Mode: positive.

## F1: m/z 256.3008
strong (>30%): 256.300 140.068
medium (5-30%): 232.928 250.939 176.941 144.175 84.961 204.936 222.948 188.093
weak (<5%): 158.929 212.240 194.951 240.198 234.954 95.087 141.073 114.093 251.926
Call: Ion formula probably C17H38N+. The call may need more than this one scan. Some main peaks are unassigned, so the spectrum may be mixed. Elutes at 268 s.

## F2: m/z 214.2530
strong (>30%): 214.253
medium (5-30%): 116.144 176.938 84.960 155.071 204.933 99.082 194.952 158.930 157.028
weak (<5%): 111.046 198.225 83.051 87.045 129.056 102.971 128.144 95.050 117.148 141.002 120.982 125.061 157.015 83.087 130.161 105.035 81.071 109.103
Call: Ion formula probably C14H32N+. This scan alone may not settle the call. Elutes at 269 s.

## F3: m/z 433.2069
strong (>30%): 155.070 [C8H11O3+] 433.206 [C20H33O10+ (precursor)]
medium (5-30%): 173.081 [C8H13O4+] 217.107 [C10H17O5+] 111.044 [C6H7O2+] 156.073 389.180 [C18H29O9+ (C2H4O lost)] 83.050 [C5H7O+]
weak (<5%): 127.075 [C7H11O2+] 129.055 [C6H9O3+]
Call: [M+H]+ of C20H32O10; best candidate, uncertain: 1,4,7,14,17,20-hexaoxacyclohexacosane-8,13,21,26-tetrone, O=C1CCCCC(=O)OCCOCCOC(=O)CCCCC(=O)OCCOCCO1. Confidence 0.67. Elutes at 270 s.
Possible structures for C20H32O10 [M+H]+ (probability): 1,4,7,14,17,20-hexaoxacyclohexacosane-8,13,21,26-tetrone, O=C1CCCCC(=O)OCCOCCOC(=O)CCCCC(=O)OCCOCCO1, p=0.67; other, p=0.33

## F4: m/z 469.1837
strong (>30%): 469.181 [C24H30NaO8+ (precursor)] 133.065
medium (5-30%): 319.115 [C15H20NaO6+]
weak (<5%): 320.124 452.185 134.069 223.918 99.957
Call: Ion formula probably C24H30NaO8+. Confidence 0.54. Elutes at 273 s.

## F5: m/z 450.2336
strong (>30%): 155.070 [C8H11O3+] 433.207 [C20H33O10+ (NH3 lost)]
medium (5-30%): 173.081 [C8H13O4+] 434.210 217.107 [C10H17O5+] 111.044 [C6H7O2+] 389.180 [C18H29O9+ (C2H7NO lost)] 156.074
weak (<5%): 129.055 [C6H9O3+] 127.077 433.150 390.191 83.051 435.220 261.138
Call: [M+NH4]+ of C20H32O10, probably 1,4,7,14,17,20-hexaoxacyclohexacosane-8,13,21,26-tetrone, O=C1CCCCC(=O)OCCOCCOC(=O)CCCCC(=O)OCCOCCO1. Confidence 0.74. Elutes at 274 s.
Possible structures for C20H32O10 [M+NH4]+ (probability): 1,4,7,14,17,20-hexaoxacyclohexacosane-8,13,21,26-tetrone, O=C1CCCCC(=O)OCCOCCOC(=O)CCCCC(=O)OCCOCCO1, p=0.74; other, p=0.26

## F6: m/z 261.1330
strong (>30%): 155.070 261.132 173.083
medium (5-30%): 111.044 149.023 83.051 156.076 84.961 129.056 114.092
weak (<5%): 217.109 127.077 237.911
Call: Probably not a sample metabolite as such: magnesium adduct ion, MgC12H19N3O2+. Confidence 0.65. Elutes at 274 s.

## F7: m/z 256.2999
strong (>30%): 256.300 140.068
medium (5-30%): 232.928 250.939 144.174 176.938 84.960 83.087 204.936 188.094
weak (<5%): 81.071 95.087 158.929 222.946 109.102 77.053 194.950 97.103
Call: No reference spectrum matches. Formula: undetermined. By mass alone: 144.174 C9H22N+. Elutes at 278 s.

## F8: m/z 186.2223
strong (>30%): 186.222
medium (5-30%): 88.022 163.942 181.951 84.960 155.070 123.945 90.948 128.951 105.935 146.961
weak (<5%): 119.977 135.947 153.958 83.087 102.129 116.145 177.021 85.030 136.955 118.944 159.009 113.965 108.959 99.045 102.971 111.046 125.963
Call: Ion formula probably C12H28N+. Possibly formed in the source. Elutes at 278 s.

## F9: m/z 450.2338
strong (>30%): 155.070 [C8H11O3+] 433.207 [C20H33O10+ (NH3 lost)]
medium (5-30%): 434.210 173.081 [C8H13O4+] 217.107 [C10H17O5+] 111.044 [C6H7O2+] 389.180 [C18H29O9+ (C2H7NO lost)] 156.074
weak (<5%): 83.050 [C5H7O+] 433.150 435.221 390.191 345.160 127.077 129.056
Call: [M+NH4]+ of C20H32O10, probably 1,4,7,14,17,20-hexaoxacyclohexacosane-8,13,21,26-tetrone, O=C1CCCCC(=O)OCCOCCOC(=O)CCCCC(=O)OCCOCCO1. Confidence 0.74. Elutes at 279 s.
Possible structures for C20H32O10 [M+NH4]+ (probability): 1,4,7,14,17,20-hexaoxacyclohexacosane-8,13,21,26-tetrone, O=C1CCCCC(=O)OCCOCCOC(=O)CCCCC(=O)OCCOCCO1, p=0.74; other, p=0.26

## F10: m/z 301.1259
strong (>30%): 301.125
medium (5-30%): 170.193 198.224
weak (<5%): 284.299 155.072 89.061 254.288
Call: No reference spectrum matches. Formula: undetermined. By mass alone: 89.061 C4H9O2+. Elutes at 280 s.

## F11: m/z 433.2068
strong (>30%): 155.070 [C8H11O3+] 433.207 [C20H33O10+ (precursor)]
medium (5-30%): 173.081 [C8H13O4+] 217.107 [C10H17O5+] 111.044 [C6H7O2+] 156.074 389.180 [C18H29O9+ (C2H4O lost)] 83.050 [C5H7O+]
weak (<5%): 129.055 [C6H9O3+] 127.075 [C7H11O2+]
Call: [M+H]+ of C20H32O10; best candidate, uncertain: 1,4,7,14,17,20-hexaoxacyclohexacosane-8,13,21,26-tetrone, O=C1CCCCC(=O)OCCOCCOC(=O)CCCCC(=O)OCCOCCO1. Confidence 0.67. Elutes at 281 s.
Possible structures for C20H32O10 [M+H]+ (probability): 1,4,7,14,17,20-hexaoxacyclohexacosane-8,13,21,26-tetrone, O=C1CCCCC(=O)OCCOCCOC(=O)CCCCC(=O)OCCOCCO1, p=0.67; other, p=0.33

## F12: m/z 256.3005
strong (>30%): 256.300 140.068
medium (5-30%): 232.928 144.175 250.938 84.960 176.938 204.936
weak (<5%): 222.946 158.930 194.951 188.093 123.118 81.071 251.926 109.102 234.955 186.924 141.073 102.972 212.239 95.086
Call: Ion formula probably C17H38N+. The call may need more than this one scan. Elutes at 283 s.

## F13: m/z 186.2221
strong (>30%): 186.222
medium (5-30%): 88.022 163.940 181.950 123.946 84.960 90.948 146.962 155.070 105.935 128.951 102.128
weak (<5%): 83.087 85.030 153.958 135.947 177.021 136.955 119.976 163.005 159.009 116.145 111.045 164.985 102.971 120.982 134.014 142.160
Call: Ion formula probably C12H28N+. The call may need more than this one scan. Elutes at 284 s.

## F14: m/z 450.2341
strong (>30%): 155.070 [C8H11O3+] 433.207 [C20H33O10+ (NH3 lost)]
medium (5-30%): 434.210 173.081 [C8H13O4+] 217.107 [C10H17O5+] 111.044 [C6H7O2+] 389.180 [C18H29O9+ (C2H7NO lost)] 156.074
weak (<5%): 83.050 [C5H7O+] 127.076 [C7H11O2+] 435.221 129.056 [C6H9O3+] 390.191
Call: [M+NH4]+ of C20H32O10, probably 1,4,7,14,17,20-hexaoxacyclohexacosane-8,13,21,26-tetrone, O=C1CCCCC(=O)OCCOCCOC(=O)CCCCC(=O)OCCOCCO1. Likely class: Carboxylic acids and derivatives. Confidence 0.74. Elutes at 284 s.
Possible structures for C20H32O10 [M+NH4]+ (probability): 1,4,7,14,17,20-hexaoxacyclohexacosane-8,13,21,26-tetrone, O=C1CCCCC(=O)OCCOCCOC(=O)CCCCC(=O)OCCOCCO1, p=0.74; other, p=0.26

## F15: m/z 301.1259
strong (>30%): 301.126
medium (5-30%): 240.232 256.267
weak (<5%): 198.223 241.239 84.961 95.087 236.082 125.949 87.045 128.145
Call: Ion formula probably C17H18NO4+. What was isolated is the M+1 isotope of that ion. Elutes at 285 s.

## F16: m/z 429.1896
strong (>30%): 133.065 [C9H9O+] 119.086 [C9H11+]
medium (5-30%): 134.069 135.081 [C9H11O+] 81.035 [C5H5O+] 120.090 105.071 [C8H9+]
weak (<5%): 129.056 [C6H9O3+] 274.879 89.061
Call: Ion formula probably C24H29O7+. Confidence 0.88. Elutes at 286 s.

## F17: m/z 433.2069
strong (>30%): 155.070 [C8H11O3+] 433.207 [C20H33O10+ (precursor)]
medium (5-30%): 173.081 [C8H13O4+] 217.107 [C10H17O5+] 111.044 [C6H7O2+] 156.074 389.180 [C18H29O9+ (C2H4O lost)] 83.050 [C5H7O+]
weak (<5%): 129.055 [C6H9O3+] 127.075 [C7H11O2+]
Call: [M+H]+ of C20H32O10; best candidate, uncertain: 1,4,7,14,17,20-hexaoxacyclohexacosane-8,13,21,26-tetrone, O=C1CCCCC(=O)OCCOCCOC(=O)CCCCC(=O)OCCOCCO1. Confidence 0.67. Elutes at 286 s.
Possible structures for C20H32O10 [M+H]+ (probability): 1,4,7,14,17,20-hexaoxacyclohexacosane-8,13,21,26-tetrone, O=C1CCCCC(=O)OCCOCCOC(=O)CCCCC(=O)OCCOCCO1, p=0.67; other, p=0.33

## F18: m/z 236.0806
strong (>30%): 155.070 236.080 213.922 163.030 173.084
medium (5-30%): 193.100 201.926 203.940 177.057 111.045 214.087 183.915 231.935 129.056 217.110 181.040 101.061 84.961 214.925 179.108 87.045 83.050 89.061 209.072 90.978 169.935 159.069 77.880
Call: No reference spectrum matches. Formula: undetermined. By mass alone: 89.061 C4H9O2+, 87.045 C4H7O2+. Elutes at 287 s.

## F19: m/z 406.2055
strong (>30%): 155.070 [C8H11O3+] 389.180 [C18H29O9+ (NH3 lost)] 173.083 [C8H13O4+]
medium (5-30%): 390.190 217.109 [C10H17O5+] 111.045 [C6H7O2+] 98.052
Call: [M+NH4]+ of C18H28O9; a weak lead is 1,4,7,14,17-pentaoxacyclotricosane-8,13,18,23-tetrone, O=C1CCCCC(=O)OCCOC(=O)CCCCC(=O)OCCOCCO1 or something close to it. Likely class: Carboxylic acids and derivatives. Confidence 0.53. Elutes at 288 s.
Possible structures for C18H28O9 [M+NH4]+ (probability): 1,4,7,14,17-pentaoxacyclotricosane-8,13,18,23-tetrone, O=C1CCCCC(=O)OCCOC(=O)CCCCC(=O)OCCOCCO1, p=0.38; other, p=0.62

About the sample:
Source: Homo sapiens
Instrument: Q Exactive
Study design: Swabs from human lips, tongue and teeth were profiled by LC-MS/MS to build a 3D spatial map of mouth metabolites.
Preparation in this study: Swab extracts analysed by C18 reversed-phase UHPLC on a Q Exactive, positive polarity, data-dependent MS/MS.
Material: mouth swab
Method: C18 RP-UHPLC, Q Exactive, positive mode
Data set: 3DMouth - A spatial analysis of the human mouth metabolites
Tags: Human, Swab, Mouth, Teeth
